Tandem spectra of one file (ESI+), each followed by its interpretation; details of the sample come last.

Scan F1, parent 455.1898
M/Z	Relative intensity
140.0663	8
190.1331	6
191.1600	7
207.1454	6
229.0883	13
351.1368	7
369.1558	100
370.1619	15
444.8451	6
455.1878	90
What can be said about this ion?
Ion C20H32NaO10+, likely [M+Na]+ of C20H32O10; structure open. This scan alone may not settle the call. RT 3.2 min.

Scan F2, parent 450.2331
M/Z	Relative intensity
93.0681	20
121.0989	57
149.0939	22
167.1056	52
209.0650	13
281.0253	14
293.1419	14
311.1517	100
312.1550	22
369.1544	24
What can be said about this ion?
Ion formula C20H36NO10+; adduct and structure open. This scan alone may not settle the call. Some main peaks are unassigned, so the spectrum may be mixed. RT 3.2 min.

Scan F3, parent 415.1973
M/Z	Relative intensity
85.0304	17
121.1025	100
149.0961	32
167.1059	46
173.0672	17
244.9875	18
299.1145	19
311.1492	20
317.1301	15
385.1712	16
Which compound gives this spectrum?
Ion formula C20H31O9+; adduct and structure open. This scan alone may not settle the call. RT 3.2 min.

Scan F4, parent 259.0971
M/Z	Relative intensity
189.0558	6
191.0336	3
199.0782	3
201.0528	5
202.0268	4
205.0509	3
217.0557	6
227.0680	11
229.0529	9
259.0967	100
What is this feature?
Fragment formulas: 205.0509 C11H9O4+, 191.0336 C10H7O4+, 189.0558 C11H9O3+. Ion formula C15H15O4+; adduct and structure open. RT 3.2 min.

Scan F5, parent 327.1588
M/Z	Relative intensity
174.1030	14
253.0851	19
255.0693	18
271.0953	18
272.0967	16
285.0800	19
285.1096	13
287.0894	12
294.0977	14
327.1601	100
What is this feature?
Tentative composition C20H23O4+. This scan alone may not settle the call. RT 3.2 min.

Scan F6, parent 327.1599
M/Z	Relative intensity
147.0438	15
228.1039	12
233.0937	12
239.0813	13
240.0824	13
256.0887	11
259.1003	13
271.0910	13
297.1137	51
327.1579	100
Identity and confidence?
Fragments: 297.1137 C18H17O4+, 147.0438 C9H7O2+. Ion C20H23O4+, likely [M+H]+ of C20H22O4; structure open. RT 3.3 min.

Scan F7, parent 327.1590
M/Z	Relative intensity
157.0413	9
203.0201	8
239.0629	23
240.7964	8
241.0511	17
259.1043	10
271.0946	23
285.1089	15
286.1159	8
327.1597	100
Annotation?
Ion formula C20H23O4+; adduct and structure open. This scan alone may not settle the call. RT 3.3 min.

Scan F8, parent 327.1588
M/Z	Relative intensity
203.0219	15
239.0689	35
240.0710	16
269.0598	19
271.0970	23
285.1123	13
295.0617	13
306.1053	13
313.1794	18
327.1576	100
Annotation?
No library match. Formula: undetermined. Precursor loses C3H6 to 285.1123, C4H8 to 271.0970. RT 3.3 min.

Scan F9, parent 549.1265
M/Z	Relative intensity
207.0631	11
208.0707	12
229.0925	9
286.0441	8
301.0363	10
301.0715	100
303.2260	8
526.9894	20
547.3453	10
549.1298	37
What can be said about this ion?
Tentatively Chrysoeriol 7-O-(6''-malonyl-glucoside), COc1cc(-c2cc(=O)c3c(O)cc(OC4OC(COC(=O)CC(=O)O)C(O)C(O)C4O)cc3o2)ccc1O or a related isomer (C25H24O14, [M+H]+). This scan alone may not settle the call. RT 3.3 min.
Structure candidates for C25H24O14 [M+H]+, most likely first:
15% COc1c(OC2OC(COC(=O)CC(=O)O)C(O)C(O)C2O)cc2occ(-c3ccc(O)cc3)c(=O)c2c1O
15% COc1c(OC2OC(COC(=O)CC(=O)O)C(O)C(O)C2O)cc2oc(-c3ccc(O)cc3)cc(=O)c2c1O
9% Chrysoeriol 7-O-(6''-malonyl-glucoside), COc1cc(-c2cc(=O)c3c(O)cc(OC4OC(COC(=O)CC(=O)O)C(O)C(O)C4O)cc3o2)ccc1O
3% Luteolin 4'-methyl ether 7-(6''-malonylglucoside), COc1ccc(-c2cc(=O)c3c(O)cc(OC4OC(COC(=O)CC(=O)O)C(O)C(O)C4O)cc3o2)cc1O
58% something else

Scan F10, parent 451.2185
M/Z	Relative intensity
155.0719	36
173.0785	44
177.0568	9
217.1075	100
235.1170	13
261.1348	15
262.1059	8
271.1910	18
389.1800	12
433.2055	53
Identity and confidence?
Main product ions: 271.1910 C15H27O4+, 217.1075 C10H17O5+. Tentative composition C20H35O11+. RT 3.3 min.

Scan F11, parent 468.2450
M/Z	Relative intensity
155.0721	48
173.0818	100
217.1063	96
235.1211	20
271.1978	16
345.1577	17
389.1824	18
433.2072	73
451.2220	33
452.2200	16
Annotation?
Tentative composition C20H38NO11+. This ion alone may not settle the call. RT 3.3 min.

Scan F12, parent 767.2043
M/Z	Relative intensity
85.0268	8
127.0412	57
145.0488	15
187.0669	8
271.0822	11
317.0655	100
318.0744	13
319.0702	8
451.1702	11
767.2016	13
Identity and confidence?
Ion C34H39O20+, likely [M+H]+ of C34H38O20; structure open. This scan alone may not settle the call. RT 3.3 min.
Structure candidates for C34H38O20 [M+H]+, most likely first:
10% COc1cc(-c2oc3cc(O)cc(O)c3c(=O)c2OC2OC(COC(=O)CC(C)(O)CC(=O)O)C(O)C(O)C2OC2OC(C)C(=O)C(O)C2O)ccc1O (in silico)
90% something else

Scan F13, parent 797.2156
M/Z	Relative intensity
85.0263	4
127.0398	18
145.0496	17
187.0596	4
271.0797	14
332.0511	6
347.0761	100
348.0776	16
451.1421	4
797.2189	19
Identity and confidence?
Fragments: 347.0761 C17H15O8+, 187.0596 C8H11O5+, 145.0496 C6H9O4+, 127.0398 C6H7O3+. Ion C35H41O21+, likely [M+H]+ of C35H40O21; structure open. RT 3.4 min.

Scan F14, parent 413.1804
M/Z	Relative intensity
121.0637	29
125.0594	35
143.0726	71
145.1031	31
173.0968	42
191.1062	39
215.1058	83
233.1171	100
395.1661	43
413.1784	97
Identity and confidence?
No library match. Formula: undetermined. Precursor loses C6H12O6 to 233.1171. RT 3.5 min.

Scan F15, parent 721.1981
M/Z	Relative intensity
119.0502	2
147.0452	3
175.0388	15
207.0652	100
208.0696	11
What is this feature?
Assigned ions: 207.0652 C11H11O4+, 175.0388 C10H7O3+. Tentative composition C33H37O18+. RT 3.6 min.

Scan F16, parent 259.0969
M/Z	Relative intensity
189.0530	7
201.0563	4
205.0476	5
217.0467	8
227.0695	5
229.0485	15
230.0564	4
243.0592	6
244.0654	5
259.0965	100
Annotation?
Tentative composition C15H15O4+. RT 3.7 min.

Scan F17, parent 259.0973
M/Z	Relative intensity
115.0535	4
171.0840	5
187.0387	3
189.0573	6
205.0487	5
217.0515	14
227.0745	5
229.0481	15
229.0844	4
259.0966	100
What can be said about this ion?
Ion formula C15H15O4+; adduct and structure open. RT 3.7 min.

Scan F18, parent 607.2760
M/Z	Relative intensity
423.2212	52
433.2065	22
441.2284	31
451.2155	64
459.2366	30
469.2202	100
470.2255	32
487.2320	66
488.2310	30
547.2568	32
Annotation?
Tentative composition C31H43O12+. This scan alone may not settle the call. RT 3.8 min.

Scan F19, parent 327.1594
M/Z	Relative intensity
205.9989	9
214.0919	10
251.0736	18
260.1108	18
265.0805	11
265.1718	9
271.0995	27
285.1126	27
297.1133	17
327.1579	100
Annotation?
Peaks explained: 297.1133 C18H17O4+, 285.1126 C17H17O4+. Ion C20H23O4+, likely [M+H]+ of C20H22O4; structure open. RT 3.8 min.

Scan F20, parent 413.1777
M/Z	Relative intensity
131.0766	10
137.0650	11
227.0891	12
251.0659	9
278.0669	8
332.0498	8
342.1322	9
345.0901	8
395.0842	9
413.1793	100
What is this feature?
Tentative composition C18H30NaO9+. This ion alone may not settle the call. RT 3.8 min.

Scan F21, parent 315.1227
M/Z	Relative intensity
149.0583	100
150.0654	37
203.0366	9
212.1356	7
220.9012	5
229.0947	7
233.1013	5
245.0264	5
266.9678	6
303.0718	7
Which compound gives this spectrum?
Ion formula C18H19O5+; adduct and structure open. This scan alone may not settle the call. RT 3.9 min.

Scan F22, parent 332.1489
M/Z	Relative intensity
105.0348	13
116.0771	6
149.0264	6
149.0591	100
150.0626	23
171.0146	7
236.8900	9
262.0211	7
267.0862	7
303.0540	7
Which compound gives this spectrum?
Tentatively Diethylene glycol dibenzoate, O=C(OCCOCCOC(=O)c1ccccc1)c1ccccc1 (C18H18O5, [M+NH4]+). This scan alone may not settle the call. RT 4.0 min.
Structure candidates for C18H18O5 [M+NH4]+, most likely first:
69% Diethylene glycol dibenzoate, O=C(OCCOCCOC(=O)c1ccccc1)c1ccccc1
31% something else

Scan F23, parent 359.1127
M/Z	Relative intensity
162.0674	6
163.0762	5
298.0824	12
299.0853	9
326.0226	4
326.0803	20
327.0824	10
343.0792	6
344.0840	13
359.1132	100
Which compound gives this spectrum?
Ion C19H19O7+, likely [M+H]+ of C19H18O7; structure open. RT 4.1 min.

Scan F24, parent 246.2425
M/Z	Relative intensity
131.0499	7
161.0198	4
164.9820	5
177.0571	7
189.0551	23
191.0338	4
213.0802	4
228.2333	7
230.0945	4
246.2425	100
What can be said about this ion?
Ion formula C14H32NO2+; adduct and structure open. This scan alone may not settle the call. RT 4.2 min.

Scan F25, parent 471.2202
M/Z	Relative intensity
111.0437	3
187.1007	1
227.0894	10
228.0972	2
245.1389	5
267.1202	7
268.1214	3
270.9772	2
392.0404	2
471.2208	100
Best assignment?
Main product ions: 267.1202 C12H20NaO5+, 245.1389 C12H21O5+, 227.0894 C9H16NaO5+, 111.0437 C6H7O2+. Tentative composition C21H36NaO10+. RT 4.2 min.

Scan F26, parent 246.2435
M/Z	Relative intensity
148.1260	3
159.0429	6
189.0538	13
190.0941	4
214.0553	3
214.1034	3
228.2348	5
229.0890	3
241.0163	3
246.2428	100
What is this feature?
Ion formula C14H32NO2+; adduct and structure open. This scan alone may not settle the call. RT 4.2 min.

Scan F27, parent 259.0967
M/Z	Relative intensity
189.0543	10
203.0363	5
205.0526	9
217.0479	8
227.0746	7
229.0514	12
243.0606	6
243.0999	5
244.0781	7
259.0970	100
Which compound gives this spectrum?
Ion formula C15H15O4+; adduct and structure open. RT 4.3 min.

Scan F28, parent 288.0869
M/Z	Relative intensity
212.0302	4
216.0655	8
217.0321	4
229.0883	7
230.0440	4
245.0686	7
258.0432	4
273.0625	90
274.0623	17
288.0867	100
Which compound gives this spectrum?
Ion formula C15H14NO5+; adduct and structure open. This scan alone may not settle the call. RT 4.3 min.

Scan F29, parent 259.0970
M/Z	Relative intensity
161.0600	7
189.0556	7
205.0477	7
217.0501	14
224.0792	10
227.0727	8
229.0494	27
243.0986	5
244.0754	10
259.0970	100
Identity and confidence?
Peaks explained: 229.0494 C13H9O4+, 217.0501 C12H9O4+, 189.0556 C11H9O3+. Ion formula C15H15O4+; adduct and structure open. RT 4.3 min.

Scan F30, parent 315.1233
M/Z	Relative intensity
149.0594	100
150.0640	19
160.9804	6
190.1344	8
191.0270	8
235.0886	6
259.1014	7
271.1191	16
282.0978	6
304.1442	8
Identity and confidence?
Tentative composition C18H19O5+. RT 4.4 min.

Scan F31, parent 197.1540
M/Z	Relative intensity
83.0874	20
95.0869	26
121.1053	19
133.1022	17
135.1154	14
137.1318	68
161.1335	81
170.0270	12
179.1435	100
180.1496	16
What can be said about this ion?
Ion C12H21O2+, likely [M+H]+ of C12H20O2; structure open. This scan alone may not settle the call. RT 4.4 min.
Structure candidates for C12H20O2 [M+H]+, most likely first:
10% 6,11-dimethyl-1-oxaspiro[4.6]undecan-2-one, CC1CCCCC(C)C12CCC(=O)O2
8% 6-Dodecen-4-olide, CCCCCC=CCC1CCC(=O)O1
7% CC1(C)CCC(C)(C)C2OC(=O)CC21
75% something else

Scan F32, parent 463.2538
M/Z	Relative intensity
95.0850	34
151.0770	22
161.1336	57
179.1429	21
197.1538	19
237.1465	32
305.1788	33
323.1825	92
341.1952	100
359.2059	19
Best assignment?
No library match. Formula: undetermined. RT 4.4 min.

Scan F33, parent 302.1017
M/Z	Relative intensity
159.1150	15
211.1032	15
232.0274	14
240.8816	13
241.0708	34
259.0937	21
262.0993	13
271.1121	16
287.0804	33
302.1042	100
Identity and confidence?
Ion formula C16H16NO5+; adduct and structure open. This scan alone may not settle the call. Some main peaks are unassigned, so the spectrum may be mixed. RT 4.4 min.

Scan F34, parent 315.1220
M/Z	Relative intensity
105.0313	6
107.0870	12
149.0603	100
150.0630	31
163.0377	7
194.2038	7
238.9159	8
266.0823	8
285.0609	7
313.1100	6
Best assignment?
Ion C18H19O5+, likely [M+H]+ of C18H18O5; structure open. This scan alone may not settle the call. RT 4.4 min.

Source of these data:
Source: Citrus sinensis
MS platform: maXis 4G
Preparation in this study: Ethanol extraction of leaf, budwood and root tissue; LC-MS/MS on a Bruker maXis 4G qTOF; ethanol blanks run on plates.
Sample metadata: material: Leaf; extract: ethanol; strain: Valencia scion; genotype: rootstock Swingle; setting: orchard grove; disease rating: 2.5
Data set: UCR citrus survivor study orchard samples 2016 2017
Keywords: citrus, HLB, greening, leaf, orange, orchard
